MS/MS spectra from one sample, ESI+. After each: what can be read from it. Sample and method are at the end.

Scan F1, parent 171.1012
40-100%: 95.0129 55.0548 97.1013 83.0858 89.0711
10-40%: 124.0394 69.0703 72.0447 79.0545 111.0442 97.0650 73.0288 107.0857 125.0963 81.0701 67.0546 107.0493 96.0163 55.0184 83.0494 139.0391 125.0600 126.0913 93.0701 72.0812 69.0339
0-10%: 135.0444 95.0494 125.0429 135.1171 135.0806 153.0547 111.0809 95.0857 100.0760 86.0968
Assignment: Composition C9H15O3+; not identified further. Retention 0.5 min.
Possible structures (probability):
  0.23 Azelaic acid, O=C(O)CCCCCCCC(=O)O as [M+H-H2O]+
  0.04 3-pentan-3-yloxolane-2,5-dione, CCC(CC)C1CC(=O)OC1=O as [M+H]+
  0.73 none of these
Fragment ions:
  55.0184 C3H3O+ (C6H12O2 lost)
  55.0548 C4H7+ (C5H8O3 lost)
  67.0546 C5H7+ (C4H8O3 lost)
  69.0339 C4H5O+ (C5H10O2 lost)
  69.0703 C5H9+ (C4H6O3 lost)
  73.0288 C3H5O2+ (C6H10O lost)
  79.0545 C6H7+ (C3H8O3 lost)
  81.0701 C6H9+ (C3H6O3 lost)
  83.0494 C5H7O+ (C4H8O2 lost)
  83.0858 C6H11+ (C3H4O3 lost)
  93.0701 C7H9+ (C2H6O3 lost)
  95.0494 C6H7O+ (C3H8O2 lost)
  95.0857 C7H11+ (C2H4O3 lost)
  97.0650 C6H9O+ (C3H6O2 lost)
  97.1013 C7H13+ (C2H2O3 lost)
  107.0493 C7H7O+ (C2H8O2 lost)
  107.0857 C8H11+ (CH2O2 + H2O lost)
  111.0442 C6H7O2+ (C3H8O lost)
  111.0809 C7H11O+ (C2H4O2 lost)
  125.0600 C7H9O2+ (C2H6O lost)
  125.0963 C8H13O+ (CH2O2 lost)
  135.0806 C9H11O+ (2 H2O lost)

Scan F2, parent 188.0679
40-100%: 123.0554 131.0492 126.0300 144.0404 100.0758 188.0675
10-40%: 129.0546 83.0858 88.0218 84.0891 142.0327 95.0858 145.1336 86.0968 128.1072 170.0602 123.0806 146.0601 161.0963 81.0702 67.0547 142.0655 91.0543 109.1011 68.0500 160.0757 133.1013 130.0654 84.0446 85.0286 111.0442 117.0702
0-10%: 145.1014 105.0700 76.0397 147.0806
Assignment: C6H10N3O4+; most likely C6H9N3O4 as [M+H]+. No structure assigned. Retention 0.5 min.

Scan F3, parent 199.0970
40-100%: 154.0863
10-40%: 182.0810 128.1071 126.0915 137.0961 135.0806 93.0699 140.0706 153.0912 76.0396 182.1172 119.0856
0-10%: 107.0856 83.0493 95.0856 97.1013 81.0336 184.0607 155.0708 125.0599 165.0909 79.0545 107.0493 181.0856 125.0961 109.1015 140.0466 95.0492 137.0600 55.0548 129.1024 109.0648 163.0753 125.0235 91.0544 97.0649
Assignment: Tentative composition C10H15O4+. Some main peaks are unassigned, so the spectrum may be mixed. Retention 0.7 min.

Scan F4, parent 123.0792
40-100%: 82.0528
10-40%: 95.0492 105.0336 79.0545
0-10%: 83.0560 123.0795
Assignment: By mass alone: 95.0492 C6H7O+, 79.0545 C6H7+. No confident formula. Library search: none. Retention 0.5 min.

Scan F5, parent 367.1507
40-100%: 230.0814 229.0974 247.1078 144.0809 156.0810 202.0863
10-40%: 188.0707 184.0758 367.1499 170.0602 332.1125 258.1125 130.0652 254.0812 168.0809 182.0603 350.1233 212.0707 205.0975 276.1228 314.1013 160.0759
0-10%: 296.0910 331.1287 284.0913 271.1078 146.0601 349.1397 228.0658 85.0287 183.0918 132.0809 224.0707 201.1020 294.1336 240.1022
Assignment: Neutral losses: NH3 to 350.1233, C6H10O5 to 205.0975. Ranked ion formulas (unconfirmed): C17H23N2O7+ 0.89. The first would be C17H22N2O7 as [M+H]+. Under C17H23N2O7+: assigned ions: 350.1233 C17H20NO7+, 349.1397 C17H21N2O6+, 332.1125 C17H18NO6+, 331.1287 C17H19N2O5+, 314.1013 C17H16NO5+, 296.0910 C17H14NO4+, 294.1336 C15H20NO5+, 284.0913 C16H14NO4+, 276.1228 C15H18NO4+, 271.1078 C15H15N2O3+, 258.1125 C15H16NO3+, 254.0812 C15H12NO3+, 247.1078 C13H15N2O3+, 240.1022 C15H14NO2+, 230.0814 C13H12NO3+, 229.0974 C13H13N2O2+, 224.0707 C14H10NO2+, 205.0975 C11H13N2O2+, 202.0863 C12H12NO2+, 201.1020 C12H13N2O+, 188.0707 C11H10NO2+, 184.0758 C12H10NO+, 183.0918 C12H11N2+, 182.0603 C12H8NO+, 170.0602 C11H8NO+, 168.0809 C12H10N+, 160.0759 C10H10NO+, 156.0810 C11H10N+, 146.0601 C9H8NO+, 144.0809 C10H10N+, 132.0809 C9H10N+, 130.0652 C9H8N+, 85.0287 C4H5O2+. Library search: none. Retention 0.8 min.

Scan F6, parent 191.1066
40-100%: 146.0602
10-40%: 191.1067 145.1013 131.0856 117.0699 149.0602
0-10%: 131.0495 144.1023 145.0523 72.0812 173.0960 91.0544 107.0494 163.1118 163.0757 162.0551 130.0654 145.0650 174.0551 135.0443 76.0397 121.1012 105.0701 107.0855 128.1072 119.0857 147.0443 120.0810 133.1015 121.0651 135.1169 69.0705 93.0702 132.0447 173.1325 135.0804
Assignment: Composition C12H15O2+; not identified further. Some main peaks are unassigned, so the spectrum may be mixed. Retention 0.5 min.

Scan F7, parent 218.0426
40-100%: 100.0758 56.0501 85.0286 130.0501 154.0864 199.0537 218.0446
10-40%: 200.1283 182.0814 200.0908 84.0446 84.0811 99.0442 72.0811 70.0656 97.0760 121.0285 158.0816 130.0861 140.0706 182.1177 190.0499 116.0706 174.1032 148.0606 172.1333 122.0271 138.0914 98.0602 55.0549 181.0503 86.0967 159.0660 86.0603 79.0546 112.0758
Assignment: Composition C9H9NNaO4+; not identified further. Another ion of the same compound would help confirm this. Retention 0.7 min.

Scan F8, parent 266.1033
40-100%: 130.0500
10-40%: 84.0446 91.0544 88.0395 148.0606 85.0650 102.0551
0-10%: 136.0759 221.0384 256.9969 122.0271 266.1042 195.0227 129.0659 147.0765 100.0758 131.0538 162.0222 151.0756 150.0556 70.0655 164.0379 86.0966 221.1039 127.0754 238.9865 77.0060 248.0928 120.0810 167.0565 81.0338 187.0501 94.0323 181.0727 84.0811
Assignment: [M+H]+ of C13H15NO5, probably N-Phenylacetylglutamic acid, O=C(O)CCC(NC(=O)Cc1ccccc1)C(=O)O. Class: Carboxylic acids and derivatives. Retention 0.6 min.
Possible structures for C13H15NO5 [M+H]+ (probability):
  0.80 N-Phenylacetylglutamic acid, O=C(O)CCC(NC(=O)Cc1ccccc1)C(=O)O
  0.20 none of these
Fragment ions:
  84.0446 C4H6NO+ (C9H10O4 lost)
  85.0650 C5H9O+ (C8H7NO4 lost)
  88.0395 C3H6NO2+ (C10H10O3 lost)
  91.0544 C7H7+ benzyl/tropylium
  102.0551 C4H8NO2+ (C9H8O3 lost)
  130.0500 C5H8NO3+ (C8H8O2 lost)
  136.0759 C8H10NO+ (piece *NC(=O)Cc1ccccc1)
  148.0606 C5H10NO4+ (piece *NC(CCC(=O)O)C(=O)O)
  266.1042 C13H16NO5+ (precursor)

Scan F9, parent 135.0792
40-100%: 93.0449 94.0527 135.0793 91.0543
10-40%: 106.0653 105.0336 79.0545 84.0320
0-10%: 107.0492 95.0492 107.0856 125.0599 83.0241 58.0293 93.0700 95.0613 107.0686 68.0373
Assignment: By mass alone: 107.0492 C7H7O+, 106.0653 C7H8N+, 95.0492 C6H7O+, 93.0449 C5H5N2+, 91.0543 C7H7+, 79.0545 C6H7+. No confident formula. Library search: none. Retention 0.5 min.

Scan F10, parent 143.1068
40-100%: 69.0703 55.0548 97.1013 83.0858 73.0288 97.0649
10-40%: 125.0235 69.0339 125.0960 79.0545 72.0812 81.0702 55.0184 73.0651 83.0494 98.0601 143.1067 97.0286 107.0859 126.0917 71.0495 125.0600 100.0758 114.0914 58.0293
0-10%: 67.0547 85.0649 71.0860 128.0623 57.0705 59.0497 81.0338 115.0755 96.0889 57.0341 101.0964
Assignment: C8H15O2+; most likely C8H14O2 as [M+H]+. No structure assigned. Retention 0.5 min.
Fragment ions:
  55.0184 C3H3O+ (C5H12O lost)
  55.0548 C4H7+ (C4H8O2 lost)
  57.0341 C3H5O+ (C5H10O lost)
  57.0705 C4H9+ (C4H6O2 lost)
  59.0497 C3H7O+ (C5H8O lost)
  67.0547 C5H7+ (C3H8O2 lost)
  69.0339 C4H5O+ (C4H10O lost)
  69.0703 C5H9+ (C3H6O2 lost)
  71.0495 C4H7O+ (C4H8O lost)
  71.0860 C5H11+ (C3H4O2 lost)
  73.0288 C3H5O2+ (C5H10 lost)
  73.0651 C4H9O+ (C4H6O lost)
  79.0545 C6H7+ (C2H8O2 lost)
  81.0338 C5H5O+ (C3H10O lost)
  81.0702 C6H9+ (C2H6O2 lost)
  83.0494 C5H7O+ (C3H8O lost)
  83.0858 C6H11+ (C2H4O2 lost)
  85.0649 C5H9O+ (C3H6O lost)
  97.0649 C6H9O+ (C2H6O lost)
  97.1013 C7H13+ (CH2O2 lost)
  101.0964 C6H13O+ (C2H2O lost)
  107.0859 C8H11+ (2 H2O lost)
  115.0755 C6H11O2+ (C2H4 lost)
  125.0960 C8H13O+ (H2O lost)
  143.1067 C8H15O2+ (precursor)

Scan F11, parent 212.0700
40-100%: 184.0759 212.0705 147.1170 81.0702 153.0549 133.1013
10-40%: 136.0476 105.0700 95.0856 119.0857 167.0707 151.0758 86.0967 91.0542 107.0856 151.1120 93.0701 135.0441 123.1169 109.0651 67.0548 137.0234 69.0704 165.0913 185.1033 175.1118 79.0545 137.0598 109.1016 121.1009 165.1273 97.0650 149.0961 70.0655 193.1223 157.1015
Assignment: Neutral losses: CO to 184.0759. By mass alone: 153.0549 C8H9O3+, 133.1013 C10H13+, 119.0857 C9H11+, 109.0651 C7H9O+, 105.0700 C8H9+, 97.0650 C6H9O+, 93.0701 C7H9+, 91.0542 C7H7+, 86.0967 C5H12N+, 81.0702 C6H9+, 79.0545 C6H7+, 70.0655 C4H8N+, 69.0704 C5H9+, 67.0548 C5H7+. No confident formula. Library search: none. Retention 0.5 min.

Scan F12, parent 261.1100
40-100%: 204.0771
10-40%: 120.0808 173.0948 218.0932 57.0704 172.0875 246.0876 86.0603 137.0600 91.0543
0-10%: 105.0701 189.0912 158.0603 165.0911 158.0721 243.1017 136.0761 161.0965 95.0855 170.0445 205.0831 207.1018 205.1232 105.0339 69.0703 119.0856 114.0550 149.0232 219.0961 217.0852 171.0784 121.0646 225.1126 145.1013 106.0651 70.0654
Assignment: By mass alone: 120.0808 C8H10N+, 105.0701 C8H9+, 91.0543 C7H7+, 86.0603 C4H8NO+, 57.0704 C4H9+. No confident formula. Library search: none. Retention 0.5 min.

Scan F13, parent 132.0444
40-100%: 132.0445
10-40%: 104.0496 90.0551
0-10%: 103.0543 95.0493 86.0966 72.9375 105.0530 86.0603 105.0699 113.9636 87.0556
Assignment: Composition C8H6NO+; not identified further. Another ion of the same compound would help confirm this. Retention 0.7 min.

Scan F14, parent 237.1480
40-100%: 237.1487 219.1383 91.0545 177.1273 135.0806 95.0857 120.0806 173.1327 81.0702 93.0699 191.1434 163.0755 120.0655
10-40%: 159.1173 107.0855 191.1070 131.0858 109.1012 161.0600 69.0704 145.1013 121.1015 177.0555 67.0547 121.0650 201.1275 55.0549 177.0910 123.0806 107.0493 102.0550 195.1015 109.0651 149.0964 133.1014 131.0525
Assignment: Neutral losses: H2O to 219.1383, CH2O2 to 191.1434, C2H4O2 to 177.1273, CH2O2 + H2O to 173.1327. By mass alone: 173.1327 C13H17+, 159.1173 C12H15+, 149.0964 C10H13O+, 145.1013 C11H13+, 135.0806 C9H11O+, 133.1014 C10H13+, 131.0858 C10H11+, 123.0806 C8H11O+, 121.1015 C9H13+, 121.0650 C8H9O+, 109.1012 C8H13+, 109.0651 C7H9O+, 107.0855 C8H11+, 107.0493 C7H7O+, 95.0857 C7H11+, 93.0699 C7H9+, 91.0545 C7H7+, 81.0702 C6H9+, 69.0704 C5H9+, 67.0547 C5H7+, 55.0549 C4H7+. No confident formula. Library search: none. Retention 0.5 min.

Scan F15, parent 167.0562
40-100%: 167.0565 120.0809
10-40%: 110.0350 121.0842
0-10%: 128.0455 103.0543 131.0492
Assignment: Tentative composition C6H7N4O2+. A better scan would help confirm this. Retention 0.5 min.

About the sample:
Sample origin: Homo sapiens
Mass spectrometer: Q Exactive
Material: urine
Clinical group: healthy
Method: C18 positive ESI, Q Exactive
Extract: methanol
Title: Amerindians UrbanizationGradient
